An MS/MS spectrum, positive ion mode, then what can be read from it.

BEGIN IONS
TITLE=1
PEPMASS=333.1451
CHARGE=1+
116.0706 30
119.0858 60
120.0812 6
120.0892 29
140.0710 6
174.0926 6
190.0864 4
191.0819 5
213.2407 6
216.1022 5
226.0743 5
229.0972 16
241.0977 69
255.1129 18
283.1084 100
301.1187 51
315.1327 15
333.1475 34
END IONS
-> Tentative composition C17H21N2O5+. A better scan would help confirm this. Eluted at 104 s. CE 30.
Annotated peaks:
- 116.0706 = C5H10NO2+
- 119.0858 = C9H11+
- 120.0812 = C8H10N+
- 140.0710 = C7H10NO2+ (C10H11NO3 lost)
- 174.0926 = C11H12NO+ (C6H9NO4 lost)
- 190.0864 = C11H12NO2+ (C6H9NO3 lost)
- 191.0819 = C10H11N2O2+ (C7H10O3 lost)
- 216.1022 = C13H14NO2+ (C4H7NO3 lost)
- 229.0972 = C13H13N2O2+ (C4H8O3 lost)
- 241.0977 = C14H13N2O2+ (C3H8O3 lost)
- 255.1129 = C15H15N2O2+ (C2H6O3 lost)
- 283.1084 = C16H15N2O3+ (CH6O2 lost)
- 301.1187 = C16H17N2O4+ (CH4O lost)
- 333.1475 = C17H21N2O5+ precursor

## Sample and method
Sample origin: Homo sapiens
Instrument: Thermo Q Exactive Plus Orbitrap
Sample: time: time point 13; material: jejunum lumen supernatant; method: HILIC, positive mode; factor: Time point 13
Study: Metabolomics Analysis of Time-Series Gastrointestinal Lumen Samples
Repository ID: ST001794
